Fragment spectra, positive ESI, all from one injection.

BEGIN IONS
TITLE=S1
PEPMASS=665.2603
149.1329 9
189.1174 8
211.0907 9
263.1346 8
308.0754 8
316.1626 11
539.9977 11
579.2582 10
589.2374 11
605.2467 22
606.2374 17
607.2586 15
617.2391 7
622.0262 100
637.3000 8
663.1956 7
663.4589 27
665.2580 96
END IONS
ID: Precursor loses C3H2O3 to 579.2582. Fragments with one fitting formula: 149.1329 C11H17+. No confident formula. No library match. RT = 422 s

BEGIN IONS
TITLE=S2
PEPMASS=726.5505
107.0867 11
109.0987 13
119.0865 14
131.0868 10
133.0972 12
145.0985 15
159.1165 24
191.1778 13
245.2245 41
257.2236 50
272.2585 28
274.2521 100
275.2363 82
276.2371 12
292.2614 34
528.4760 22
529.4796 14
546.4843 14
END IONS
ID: Ion C41H76NO9+, likely [M+H]+ of C41H75NO9; structure open. Class: Sphingolipids. RT = 480 s.
Peak assignments: 159.1165 = C12H15+; 272.2585 = C16H34NO2+; 274.2521 = C19H32N+; 275.2363 = C19H31O+; 528.4760 = C35H62NO2+; 529.4796 = C32H65O5+

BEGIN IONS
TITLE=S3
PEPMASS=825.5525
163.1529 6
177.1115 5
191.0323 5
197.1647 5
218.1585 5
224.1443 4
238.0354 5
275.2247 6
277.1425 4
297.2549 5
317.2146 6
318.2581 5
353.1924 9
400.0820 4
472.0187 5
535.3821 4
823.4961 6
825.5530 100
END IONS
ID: Ion formula probably C40H82NaO15+. This ion alone may not settle the call. RT = 382 s

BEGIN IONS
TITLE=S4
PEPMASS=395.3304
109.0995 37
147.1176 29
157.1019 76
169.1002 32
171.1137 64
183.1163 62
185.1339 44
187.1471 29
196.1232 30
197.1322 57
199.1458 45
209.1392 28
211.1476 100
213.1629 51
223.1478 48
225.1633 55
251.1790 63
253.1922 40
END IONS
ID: Ion formula probably C28H43O+. This ion alone may not settle the call. RT = 431 s.
Peak assignments: 147.1176 = C11H15+; 157.1019 = C12H13+; 169.1002 = C13H13+; 183.1163 = C14H15+; 187.1471 = C14H19+; 197.1322 = C15H17+; 211.1476 = C16H19+; 213.1629 = C16H21+; 223.1478 = C17H19+; 225.1633 = C17H21+; 251.1790 = C19H23+

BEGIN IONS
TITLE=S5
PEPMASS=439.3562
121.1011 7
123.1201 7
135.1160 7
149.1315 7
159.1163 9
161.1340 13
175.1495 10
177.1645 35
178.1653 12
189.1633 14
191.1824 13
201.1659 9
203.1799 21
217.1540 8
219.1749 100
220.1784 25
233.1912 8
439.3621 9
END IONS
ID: The ion is C30H47O2+. A better scan would help confirm this. RT = 474 s.
Peak assignments: 121.1011 = C9H13+; 135.1160 = C10H15+; 149.1315 = C11H17+; 159.1163 = C12H15+; 177.1645 = C13H21+; 189.1633 = C14H21+; 203.1799 = C15H23+; 219.1749 = C15H23O+

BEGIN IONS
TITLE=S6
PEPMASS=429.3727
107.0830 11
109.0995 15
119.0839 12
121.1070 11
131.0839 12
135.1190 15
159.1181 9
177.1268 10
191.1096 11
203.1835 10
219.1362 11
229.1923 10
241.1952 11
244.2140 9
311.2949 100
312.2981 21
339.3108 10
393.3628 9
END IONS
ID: Ion formula probably C29H49O2+. RT = 416 s

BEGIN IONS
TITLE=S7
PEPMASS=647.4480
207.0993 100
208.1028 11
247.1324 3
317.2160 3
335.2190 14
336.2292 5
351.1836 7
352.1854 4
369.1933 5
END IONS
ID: Ion formula probably C36H64NaO8+. RT = 372 s.
Peak assignments: 207.0993 = C10H16NaO3+; 335.2190 = C18H32NaO4+

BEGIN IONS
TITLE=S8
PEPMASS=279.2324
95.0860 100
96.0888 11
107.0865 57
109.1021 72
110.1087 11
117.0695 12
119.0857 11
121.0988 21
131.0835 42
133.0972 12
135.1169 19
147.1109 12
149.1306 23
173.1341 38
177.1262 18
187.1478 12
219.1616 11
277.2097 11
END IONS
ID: The ion is C18H31O2+. A better scan would help confirm this. RT = 370 s

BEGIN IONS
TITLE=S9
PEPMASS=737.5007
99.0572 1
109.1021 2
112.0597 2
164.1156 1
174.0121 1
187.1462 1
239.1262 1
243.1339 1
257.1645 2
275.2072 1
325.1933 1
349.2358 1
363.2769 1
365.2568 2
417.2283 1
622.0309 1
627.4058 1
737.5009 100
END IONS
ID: Ion formula probably C36H74NaO13+. This ion alone may not settle the call. RT = 384 s

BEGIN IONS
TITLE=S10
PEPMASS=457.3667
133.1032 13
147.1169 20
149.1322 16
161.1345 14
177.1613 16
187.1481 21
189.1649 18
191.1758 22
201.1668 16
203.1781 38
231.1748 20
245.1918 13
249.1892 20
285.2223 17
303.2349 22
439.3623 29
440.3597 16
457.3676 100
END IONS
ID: The ion is C30H49O3+. RT = 381 s

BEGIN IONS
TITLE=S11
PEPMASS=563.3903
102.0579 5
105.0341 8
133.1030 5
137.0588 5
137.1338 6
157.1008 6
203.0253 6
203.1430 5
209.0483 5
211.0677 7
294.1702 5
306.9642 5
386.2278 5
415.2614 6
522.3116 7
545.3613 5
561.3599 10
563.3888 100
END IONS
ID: The ion is C31H56NaO7+. This ion alone may not settle the call. RT = 359 s

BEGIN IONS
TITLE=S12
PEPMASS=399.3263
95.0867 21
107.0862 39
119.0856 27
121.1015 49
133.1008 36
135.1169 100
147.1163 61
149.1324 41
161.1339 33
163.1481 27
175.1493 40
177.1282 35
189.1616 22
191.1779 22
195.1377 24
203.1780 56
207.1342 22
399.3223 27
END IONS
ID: Ion formula probably C27H43O2+. RT = 465 s.
Peak assignments: 107.0862 = C8H11+; 119.0856 = C9H11+; 121.1015 = C9H13+; 133.1008 = C10H13+; 135.1169 = C10H15+; 147.1163 = C11H15+; 149.1324 = C11H17+; 163.1481 = C12H19+; 177.1282 = C12H17O+; 195.1377 = C12H19O2+; 399.3223 = precursor

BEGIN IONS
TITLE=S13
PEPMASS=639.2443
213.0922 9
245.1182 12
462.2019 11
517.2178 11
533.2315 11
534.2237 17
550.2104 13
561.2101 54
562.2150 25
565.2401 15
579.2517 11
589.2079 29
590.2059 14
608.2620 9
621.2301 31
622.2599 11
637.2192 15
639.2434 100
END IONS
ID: Ion formula probably C35H35N4O8+. Class: Tetrapyrroles and derivatives. RT = 401 s.
Peak assignments: 245.1182 = C15H17O3+; 462.2019 = C26H28N3O5+; 517.2178 = C29H31N3O6+•; 533.2315 = C33H31N3O4+•; 534.2237 = C29H32N3O7+; 550.2104 = C33H30N2O6+•; 589.2079 = C34H29N4O6+; 639.2434 = precursor
Structure candidates for C35H34N4O8 [M+H]+, most likely first: CCC1=C(C)c2cc3[nH]c(cc4nc(c5c6[nH]c(cc1n2)c(C)c6C(=O)C5(O)C(=O)OC)C(C=CC(=O)O)=C4C)c(C)c3C(O)CO (in silico): 5%; C=Cc1c(C)c2cc3nc(c4c5[nH]c(cc6nc(cc1[nH]2)C(C)(O)C6(O)CC)c(C)c5C(=O)C4(O)C(=O)OC)C(C=CC(=O)O)=C3C (in silico): 5%; something else: 90%

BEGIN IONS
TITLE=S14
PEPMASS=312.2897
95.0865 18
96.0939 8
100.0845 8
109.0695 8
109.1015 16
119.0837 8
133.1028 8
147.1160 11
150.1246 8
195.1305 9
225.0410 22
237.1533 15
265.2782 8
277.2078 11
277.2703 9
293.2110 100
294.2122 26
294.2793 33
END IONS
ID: Ion formula probably C19H38NO2+. Much of the strong signal is not assigned to this ion. RT = 340 s

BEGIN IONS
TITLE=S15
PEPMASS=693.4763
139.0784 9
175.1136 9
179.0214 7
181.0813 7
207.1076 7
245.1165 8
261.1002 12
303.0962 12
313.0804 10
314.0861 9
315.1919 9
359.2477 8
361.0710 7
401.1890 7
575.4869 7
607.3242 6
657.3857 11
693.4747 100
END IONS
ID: Ion formula probably C34H70NaO12+. This ion alone may not settle the call. RT = 386 s

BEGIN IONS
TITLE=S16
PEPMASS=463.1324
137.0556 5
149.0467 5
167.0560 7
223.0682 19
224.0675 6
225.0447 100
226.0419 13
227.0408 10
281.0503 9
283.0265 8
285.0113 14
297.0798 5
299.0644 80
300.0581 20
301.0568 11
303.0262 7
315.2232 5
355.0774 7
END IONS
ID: Likely siloxane background ion. RT = 428 s

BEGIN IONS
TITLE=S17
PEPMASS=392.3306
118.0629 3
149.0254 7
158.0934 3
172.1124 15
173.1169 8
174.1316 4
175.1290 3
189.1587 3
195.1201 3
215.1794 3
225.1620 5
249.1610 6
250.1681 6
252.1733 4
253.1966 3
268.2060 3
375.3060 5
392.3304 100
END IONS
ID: Ion formula probably C28H42N+. This ion alone may not settle the call. RT = 443 s

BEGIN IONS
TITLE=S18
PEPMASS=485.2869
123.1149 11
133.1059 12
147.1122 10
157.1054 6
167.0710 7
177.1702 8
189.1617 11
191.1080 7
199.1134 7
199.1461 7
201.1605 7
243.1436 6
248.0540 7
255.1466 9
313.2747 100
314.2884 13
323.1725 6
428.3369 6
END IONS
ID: Ion formula probably C27H42NaO6+. RT = 357 s.
Peak assignments: 167.0710 = C9H11O3+; 313.2747 = C19H37O3+

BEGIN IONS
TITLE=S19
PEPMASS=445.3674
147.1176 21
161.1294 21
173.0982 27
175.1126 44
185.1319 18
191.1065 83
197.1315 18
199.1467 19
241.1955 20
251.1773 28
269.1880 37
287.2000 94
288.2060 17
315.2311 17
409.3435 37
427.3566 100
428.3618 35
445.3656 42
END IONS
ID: Ion formula probably C29H49O3+. A better scan would help confirm this. RT = 395 s.
Peak assignments: 147.1176 = C11H15+; 185.1319 = C14H17+; 191.1065 = C12H15O2+; 197.1315 = C15H17+; 241.1955 = C18H25+; 287.2000 = C19H27O2+; 315.2311 = C21H31O2+; 427.3566 = C29H47O2+; 445.3656 = precursor

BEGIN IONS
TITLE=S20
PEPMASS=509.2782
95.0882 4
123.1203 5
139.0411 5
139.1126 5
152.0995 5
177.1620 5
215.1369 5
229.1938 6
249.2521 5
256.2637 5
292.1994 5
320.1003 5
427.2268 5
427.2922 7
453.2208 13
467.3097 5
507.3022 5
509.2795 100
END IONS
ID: Ion formula probably C29H43NaO4P+. This ion alone may not settle the call. RT = 411 s

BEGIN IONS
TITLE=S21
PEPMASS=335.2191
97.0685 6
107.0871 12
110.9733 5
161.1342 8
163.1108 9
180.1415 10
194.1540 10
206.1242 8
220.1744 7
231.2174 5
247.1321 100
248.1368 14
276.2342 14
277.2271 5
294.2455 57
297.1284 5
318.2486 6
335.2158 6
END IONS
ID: Ion formula probably C18H32NaO4+. A better scan would help confirm this. RT = 369 s

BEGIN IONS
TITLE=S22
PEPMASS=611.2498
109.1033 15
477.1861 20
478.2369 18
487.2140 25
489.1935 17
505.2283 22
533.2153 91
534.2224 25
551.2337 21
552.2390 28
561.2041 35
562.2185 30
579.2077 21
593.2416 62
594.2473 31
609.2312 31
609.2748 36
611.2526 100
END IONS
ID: Ion formula probably C34H35N4O7+. RT = 408 s

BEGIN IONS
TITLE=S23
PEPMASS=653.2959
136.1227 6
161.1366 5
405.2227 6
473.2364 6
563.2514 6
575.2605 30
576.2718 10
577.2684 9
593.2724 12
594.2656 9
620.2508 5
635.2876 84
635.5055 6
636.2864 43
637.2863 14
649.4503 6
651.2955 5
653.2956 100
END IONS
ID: Ion formula probably C37H41N4O7+. RT = 438 s.
Peak assignments: 405.2227 = C30H29O+; 575.2605 = C32H37N3O7+•; 577.2684 = C36H37N2O5+; 593.2724 = C35H37N4O5+; 635.2876 = C37H39N4O6+; 653.2956 = precursor
Structure candidates for C37H40N4O7 [M+H]+, most likely first: Haplophytine, COc1c(C23CCN(C)C4(CCC(=O)N4c4c(O)cccc42)C3=O)cc2c(c1OC)N(C)C1C=CC34CCCN5CCC21C53OC(=O)C4: 19%; something else: 81%

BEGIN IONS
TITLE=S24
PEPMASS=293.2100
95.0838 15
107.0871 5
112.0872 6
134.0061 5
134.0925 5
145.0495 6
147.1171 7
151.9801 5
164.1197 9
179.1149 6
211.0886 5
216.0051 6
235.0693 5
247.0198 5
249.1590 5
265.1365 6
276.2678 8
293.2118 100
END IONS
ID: Ion formula probably C18H29O3+. A better scan would help confirm this. RT = 341 s

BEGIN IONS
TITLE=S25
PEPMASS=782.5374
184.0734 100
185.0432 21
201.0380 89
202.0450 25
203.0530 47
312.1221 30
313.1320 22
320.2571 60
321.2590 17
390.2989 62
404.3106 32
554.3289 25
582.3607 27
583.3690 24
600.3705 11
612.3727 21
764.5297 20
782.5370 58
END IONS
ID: Precursor loses H2O to 764.5297. No confident formula. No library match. RT = 475 s

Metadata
Source: Atta texana
MS platform: maXis
Extract: dichloromethane-methanol (2:1)
Material: fungus garden
Method: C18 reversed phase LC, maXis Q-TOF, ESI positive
Setting: fungus garden layer B
Data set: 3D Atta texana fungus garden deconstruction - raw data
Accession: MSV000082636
